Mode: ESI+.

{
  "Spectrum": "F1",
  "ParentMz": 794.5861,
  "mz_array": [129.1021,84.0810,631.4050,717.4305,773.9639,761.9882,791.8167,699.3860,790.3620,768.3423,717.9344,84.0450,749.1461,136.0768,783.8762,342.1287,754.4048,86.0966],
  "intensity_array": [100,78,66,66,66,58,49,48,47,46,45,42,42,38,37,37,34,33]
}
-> Formula: undetermined. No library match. The spectrum may be mixed. Eluted at 874 s. Collision energy 15.

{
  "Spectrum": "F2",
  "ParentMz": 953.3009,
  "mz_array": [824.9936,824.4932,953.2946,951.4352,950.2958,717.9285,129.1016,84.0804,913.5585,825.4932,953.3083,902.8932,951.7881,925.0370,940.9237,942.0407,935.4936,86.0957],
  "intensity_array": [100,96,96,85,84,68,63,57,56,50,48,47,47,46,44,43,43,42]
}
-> Likely multiply charged ion. This ion alone may not settle the call. Estimated probability 0.90. The spectrum may be mixed. Eluted at 872 s. Collision energy 15.

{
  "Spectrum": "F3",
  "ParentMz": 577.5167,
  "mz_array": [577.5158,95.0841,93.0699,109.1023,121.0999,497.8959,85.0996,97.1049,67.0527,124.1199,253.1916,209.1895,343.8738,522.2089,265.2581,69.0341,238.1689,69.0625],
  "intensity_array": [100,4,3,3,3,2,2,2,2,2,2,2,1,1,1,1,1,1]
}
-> Best ion formula, uncertain: C37H69O4+. Estimated probability 0.58. Eluted at 859 s. Collision energy 15.
Fragment ions: 67.0527 = C5H7+; 69.0341 = C4H5O+; 85.0996 = C6H13+; 93.0699 = C7H9+; 95.0841 = C7H11+; 109.1023 = C8H13+; 121.0999 = C9H13+; 209.1895 = C14H25O+; 253.1916 = C19H25+; 577.5158 = C37H69O4+ precursor

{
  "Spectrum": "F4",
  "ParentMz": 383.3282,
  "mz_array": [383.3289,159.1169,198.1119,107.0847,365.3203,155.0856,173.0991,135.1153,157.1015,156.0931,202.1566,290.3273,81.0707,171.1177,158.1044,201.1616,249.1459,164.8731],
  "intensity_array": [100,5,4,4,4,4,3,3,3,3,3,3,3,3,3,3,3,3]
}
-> Composition C27H43O+; not identified further. This scan alone may not settle the call. Eluted at 862 s. Collision energy 15.

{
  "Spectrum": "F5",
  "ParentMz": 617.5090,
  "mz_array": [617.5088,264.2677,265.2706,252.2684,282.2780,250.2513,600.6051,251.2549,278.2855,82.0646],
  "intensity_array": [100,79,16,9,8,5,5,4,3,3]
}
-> Ranked ion formulas (unconfirmed): C34H69N2O7+ (62% of fragment height). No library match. Eluted at 863 s. Collision energy 15.

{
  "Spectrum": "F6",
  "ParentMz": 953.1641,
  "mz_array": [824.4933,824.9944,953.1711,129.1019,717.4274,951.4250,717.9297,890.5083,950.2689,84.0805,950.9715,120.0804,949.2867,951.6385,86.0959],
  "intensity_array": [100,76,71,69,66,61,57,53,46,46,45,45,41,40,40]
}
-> Likely multiply charged ion. This ion alone may not settle the call. Estimated probability 0.90. The spectrum may be mixed. Eluted at 869 s. Collision energy 15.

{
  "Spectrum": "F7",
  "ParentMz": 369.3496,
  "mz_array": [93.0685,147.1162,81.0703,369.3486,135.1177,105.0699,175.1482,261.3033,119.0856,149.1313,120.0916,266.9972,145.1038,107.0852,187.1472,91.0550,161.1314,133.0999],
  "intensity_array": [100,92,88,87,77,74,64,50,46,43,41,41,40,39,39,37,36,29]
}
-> Best ion formula, uncertain: C27H45+. Estimated probability 0.57. Eluted at 859 s. Collision energy 15.
Fragment ions: 81.0703 = C6H9+; 91.0550 = C7H7+; 93.0685 = C7H9+; 105.0699 = C8H9+; 107.0852 = C8H11+; 119.0856 = C9H11+; 133.0999 = C10H13+; 135.1177 = C10H15+; 147.1162 = C11H15+; 149.1313 = C11H17+; 161.1314 = C12H17+; 175.1482 = C13H19+ (C14H26 lost); 187.1472 = C14H19+ (C13H26 lost); 369.3486 = C27H45+ precursor
Chance of each structure for C27H44 [M+H]+: CC(C)CCCC(C)C1CCC2C3C=CC4=CCCCC4(C)C3CCC12C, p=9%; CC(C)CCCC(C)C1CCC2C3CCC4C=CC=CC4(C)C3CCC12C, p=5%; CC(C)CCCC(C)C1CCC2C3C=CC45CC4CCC5(C)C3CCC12C, p=5%; Cholesta-3,5-diene, CC(C)CCCC(C)C1CCC2C3CC=C4C=CCCC4(C)C3CCC12C, p=4%; other, p=77%

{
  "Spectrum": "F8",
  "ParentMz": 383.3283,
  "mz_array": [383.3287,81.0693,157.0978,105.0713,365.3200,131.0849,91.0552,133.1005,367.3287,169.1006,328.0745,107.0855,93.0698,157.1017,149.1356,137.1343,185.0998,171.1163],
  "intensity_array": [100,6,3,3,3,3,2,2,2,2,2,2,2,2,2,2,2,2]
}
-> Best ion formula, uncertain: C27H43O+. Estimated probability 0.59. Eluted at 856 s. Collision energy 15.
Fragment ions: 81.0693 = C6H9+; 91.0552 = C7H7+; 93.0698 = C7H9+; 105.0713 = C8H9+; 107.0855 = C8H11+; 131.0849 = C10H11+; 133.1005 = C10H13+; 157.1017 = C12H13+; 169.1006 = C13H13+; 171.1163 = C13H15+; 365.3200 = C27H41+ (H2O lost); 383.3287 = C27H43O+ precursor

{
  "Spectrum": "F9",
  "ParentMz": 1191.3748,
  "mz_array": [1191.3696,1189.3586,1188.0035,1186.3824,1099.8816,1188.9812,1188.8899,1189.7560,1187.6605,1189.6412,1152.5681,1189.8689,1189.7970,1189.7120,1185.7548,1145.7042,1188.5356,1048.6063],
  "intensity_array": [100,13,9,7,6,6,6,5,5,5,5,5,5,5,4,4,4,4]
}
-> Likely multiply charged ion. This ion alone may not settle the call. Estimated probability 0.90. The spectrum may be mixed. Eluted at 867 s. Collision energy 15.

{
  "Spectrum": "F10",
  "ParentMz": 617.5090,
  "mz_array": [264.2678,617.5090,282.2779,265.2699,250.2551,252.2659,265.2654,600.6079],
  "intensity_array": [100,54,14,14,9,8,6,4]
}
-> Ranked ion formulas (unconfirmed): C34H69N2O7+ (57% of fragment height). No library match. Eluted at 862 s. Collision energy 15.

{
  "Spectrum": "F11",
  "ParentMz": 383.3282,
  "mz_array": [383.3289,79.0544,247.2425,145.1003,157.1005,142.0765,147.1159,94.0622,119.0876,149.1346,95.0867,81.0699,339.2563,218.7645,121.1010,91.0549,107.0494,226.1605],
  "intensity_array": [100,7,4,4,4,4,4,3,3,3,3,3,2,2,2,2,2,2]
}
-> C27H43O+; most likely C27H44O2 as [M+H-H2O]+. No structure assigned. This scan alone may not settle the call. Estimated probability 0.75. Eluted at 860 s. Collision energy 15.
Fragment ions: 79.0544 = C6H7+; 81.0699 = C6H9+; 91.0549 = C7H7+; 95.0867 = C7H11+; 107.0494 = C7H7O+; 121.1010 = C9H13+; 145.1003 = C11H13+; 147.1159 = C11H15+; 157.1005 = C12H13+; 247.2425 = C18H31+ (C9H12O lost); 383.3289 = C27H43O+ precursor
Chance of each structure: alfacalcidol, C=C1C(=CC=C2CCCC3(C)C2CCC3C(C)CCCC(C)C)CC(O)CC1O as [M+H-H2O]+, p=33%; 3,5-cholestadien-7-one, CC(C)CCCC(C)C1CCC2C3C(=O)C=C4C=CCCC4(C)C3CCC12C as [M+H]+, p=8%; CC(C)CCCC(C)C1CCC2C3=CC=C4CC(O)C=CC4(C)C3CCC21C as [M+H]+, p=7%; C=C1CC(O)C(O)CC1=CC=C1CCCC2(C)C1CCC2C(C)CCCC(C)C as [M+H-H2O]+, p=5%; C=C1C=CC(O)CC1=CC=C1CCCC2(C)C1CCC2C(C)CCCC(C)C as [M+H]+ (in silico), p=3%; other, p=44%

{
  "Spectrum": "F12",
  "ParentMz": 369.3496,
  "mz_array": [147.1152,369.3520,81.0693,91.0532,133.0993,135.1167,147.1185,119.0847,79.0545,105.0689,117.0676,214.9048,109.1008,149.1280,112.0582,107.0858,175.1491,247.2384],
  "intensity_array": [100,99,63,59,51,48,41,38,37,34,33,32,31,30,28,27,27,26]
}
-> Best ion formula, uncertain: C27H45+. This scan alone may not settle the call. Estimated probability 0.76. Eluted at 860 s. Collision energy 15.
Fragment ions: 79.0545 = C6H7+; 81.0693 = C6H9+; 91.0532 = C7H7+; 105.0689 = C8H9+; 107.0858 = C8H11+; 109.1008 = C8H13+; 117.0676 = C9H9+; 119.0847 = C9H11+; 133.0993 = C10H13+; 135.1167 = C10H15+; 147.1152 = C11H15+; 175.1491 = C13H19+ (C14H26 lost); 247.2384 = C18H31+ (C9H14 lost); 369.3520 = C27H45+ precursor

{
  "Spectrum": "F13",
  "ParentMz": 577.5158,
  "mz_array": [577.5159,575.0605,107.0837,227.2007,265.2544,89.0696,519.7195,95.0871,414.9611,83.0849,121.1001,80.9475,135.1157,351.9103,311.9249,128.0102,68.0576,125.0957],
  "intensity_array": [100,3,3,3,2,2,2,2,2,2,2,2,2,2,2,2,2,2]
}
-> Composition C37H69O4+; not identified further. This scan alone may not settle the call. Eluted at 856 s. Collision energy 15.

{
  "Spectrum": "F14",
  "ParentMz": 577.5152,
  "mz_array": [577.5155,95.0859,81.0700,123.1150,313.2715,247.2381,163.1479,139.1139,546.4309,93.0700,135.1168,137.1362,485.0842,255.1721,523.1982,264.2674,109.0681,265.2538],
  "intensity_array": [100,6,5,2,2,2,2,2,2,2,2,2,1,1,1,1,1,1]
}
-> Best ion formula, uncertain: C37H69O4+. Estimated probability 0.59. Eluted at 862 s. Collision energy 15.
Fragment ions: 81.0700 = C6H9+; 93.0700 = C7H9+; 95.0859 = C7H11+; 123.1150 = C9H15+; 135.1168 = C10H15+; 163.1479 = C12H19+; 247.2381 = C18H31+; 255.1721 = C18H23O+; 265.2538 = C18H33O+; 313.2715 = C19H37O3+; 577.5155 = C37H69O4+ precursor

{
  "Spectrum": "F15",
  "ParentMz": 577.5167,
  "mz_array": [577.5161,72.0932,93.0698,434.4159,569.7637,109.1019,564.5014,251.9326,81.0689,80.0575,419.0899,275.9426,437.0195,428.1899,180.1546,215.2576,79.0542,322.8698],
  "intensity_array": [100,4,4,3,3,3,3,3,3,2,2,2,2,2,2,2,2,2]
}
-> Best ion formula, uncertain: C37H69O4+. This scan alone may not settle the call. Eluted at 858 s. Collision energy 15.

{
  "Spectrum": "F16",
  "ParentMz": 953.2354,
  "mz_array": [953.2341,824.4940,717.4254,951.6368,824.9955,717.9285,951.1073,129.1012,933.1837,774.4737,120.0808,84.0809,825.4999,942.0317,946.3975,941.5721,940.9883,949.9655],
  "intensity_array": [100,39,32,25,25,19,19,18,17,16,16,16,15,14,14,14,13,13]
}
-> Likely multiply charged ion. This ion alone may not settle the call. Estimated probability 0.90. The spectrum may be mixed. Eluted at 867 s. Collision energy 15.

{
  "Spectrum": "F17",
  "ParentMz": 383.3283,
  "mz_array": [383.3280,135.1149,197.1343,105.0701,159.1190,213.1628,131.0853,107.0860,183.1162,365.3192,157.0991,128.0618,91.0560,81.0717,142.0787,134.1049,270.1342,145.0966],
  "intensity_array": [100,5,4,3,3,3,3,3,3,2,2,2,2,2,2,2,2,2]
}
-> Best ion formula, uncertain: C27H43O+. Eluted at 857 s. Collision energy 15.

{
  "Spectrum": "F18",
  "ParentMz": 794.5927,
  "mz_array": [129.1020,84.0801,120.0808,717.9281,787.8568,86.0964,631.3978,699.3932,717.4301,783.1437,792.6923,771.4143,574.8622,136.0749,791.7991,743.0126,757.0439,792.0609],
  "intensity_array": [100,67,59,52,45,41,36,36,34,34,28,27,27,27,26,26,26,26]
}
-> Formula: undetermined. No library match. The spectrum may be mixed. Eluted at 877 s. Collision energy 15.

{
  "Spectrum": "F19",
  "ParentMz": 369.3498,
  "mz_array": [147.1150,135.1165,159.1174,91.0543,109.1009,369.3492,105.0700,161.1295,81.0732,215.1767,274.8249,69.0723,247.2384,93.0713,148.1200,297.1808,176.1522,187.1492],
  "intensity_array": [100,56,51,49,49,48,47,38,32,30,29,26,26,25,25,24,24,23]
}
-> Best ion formula, uncertain: C27H45+. Estimated probability 0.54. Eluted at 858 s. Collision energy 15.
Fragment ions: 91.0543 = C7H7+; 93.0713 = C7H9+; 105.0700 = C8H9+; 109.1009 = C8H13+; 135.1165 = C10H15+; 147.1150 = C11H15+; 159.1174 = C12H15+; 187.1492 = C14H19+ (C13H26 lost); 215.1767 = C16H23+ (C11H22 lost); 247.2384 = C18H31+ (C9H14 lost); 369.3492 = C27H45+ precursor

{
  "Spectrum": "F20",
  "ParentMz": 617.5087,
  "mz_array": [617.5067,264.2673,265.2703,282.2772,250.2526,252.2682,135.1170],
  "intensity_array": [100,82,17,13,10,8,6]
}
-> Ranked ion formulas (unconfirmed): C34H69N2O7+ (68% of fragment height). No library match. Eluted at 857 s. Collision energy 15.

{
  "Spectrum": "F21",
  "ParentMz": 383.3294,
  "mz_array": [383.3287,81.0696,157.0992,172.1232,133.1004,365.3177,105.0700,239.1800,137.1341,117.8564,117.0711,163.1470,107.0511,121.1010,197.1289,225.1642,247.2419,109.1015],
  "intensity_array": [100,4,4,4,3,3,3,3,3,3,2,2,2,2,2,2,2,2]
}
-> Best ion formula, uncertain: C27H43O+. Estimated probability 0.85. Eluted at 859 s. Collision energy 15.
Fragment ions: 81.0696 = C6H9+; 105.0700 = C8H9+; 109.1015 = C8H13+; 117.0711 = C9H9+; 121.1010 = C9H13+; 133.1004 = C10H13+; 157.0992 = C12H13+; 163.1470 = C12H19+; 225.1642 = C17H21+ (C10H22O lost); 239.1800 = C18H23+ (C9H20O lost); 247.2419 = C18H31+ (C9H12O lost); 365.3177 = C27H41+ (H2O lost); 383.3287 = C27H43O+ precursor
Chance of each structure: alfacalcidol, C=C1C(=CC=C2CCCC3(C)C2CCC3C(C)CCCC(C)C)CC(O)CC1O as [M+H-H2O]+, p=6%; Calcidiol, C=C1CCC(O)CC1=CC=C1CCCC2(C)C1CCC2C(C)CCCC(C)(C)O as [M+H-H2O]+, p=4%; 7alpha,25-dihydroxycholesterol, CC(CCCC(C)(C)O)C1CCC2C3C(O)C=C4CC(O)CCC4(C)C3CCC12C as [M+H-2H2O]+, p=3%; other, p=87%

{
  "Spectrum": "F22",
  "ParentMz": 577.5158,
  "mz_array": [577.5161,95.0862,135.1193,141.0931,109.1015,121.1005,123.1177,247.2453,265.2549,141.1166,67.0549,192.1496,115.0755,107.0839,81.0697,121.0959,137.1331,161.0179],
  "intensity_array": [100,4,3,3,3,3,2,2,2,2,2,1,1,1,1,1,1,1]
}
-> Composition C37H69O4+; not identified further. This scan alone may not settle the call. Eluted at 857 s. Collision energy 15.

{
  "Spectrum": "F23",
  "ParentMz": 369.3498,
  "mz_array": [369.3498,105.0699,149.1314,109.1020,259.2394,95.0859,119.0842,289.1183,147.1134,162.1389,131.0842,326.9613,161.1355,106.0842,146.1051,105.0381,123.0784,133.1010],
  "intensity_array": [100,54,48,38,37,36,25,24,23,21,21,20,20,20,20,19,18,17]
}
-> Best ion formula, uncertain: C27H45+. Estimated probability 0.57. Eluted at 857 s. Collision energy 15.
Fragment ions: 95.0859 = C7H11+; 105.0699 = C8H9+; 109.1020 = C8H13+; 119.0842 = C9H11+; 131.0842 = C10H11+; 133.1010 = C10H13+; 149.1314 = C11H17+; 259.2394 = C19H31+ (C8H14 lost); 369.3498 = C27H45+ precursor

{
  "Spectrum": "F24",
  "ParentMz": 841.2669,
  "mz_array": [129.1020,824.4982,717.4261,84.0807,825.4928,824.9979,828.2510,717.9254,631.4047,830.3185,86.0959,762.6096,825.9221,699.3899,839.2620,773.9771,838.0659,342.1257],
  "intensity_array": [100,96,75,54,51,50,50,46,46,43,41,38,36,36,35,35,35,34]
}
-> Formula: undetermined. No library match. The spectrum may be mixed. Eluted at 878 s. Collision energy 15.

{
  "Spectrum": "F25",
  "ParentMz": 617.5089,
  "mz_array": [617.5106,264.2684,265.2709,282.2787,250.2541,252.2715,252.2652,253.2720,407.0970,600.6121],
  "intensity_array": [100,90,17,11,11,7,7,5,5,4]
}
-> Ranked ion formulas (unconfirmed): C34H69N2O7+ (47% of fragment height). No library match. Eluted at 859 s. Collision energy 15.

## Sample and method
Instrument: Waters SYNAPT G2-S
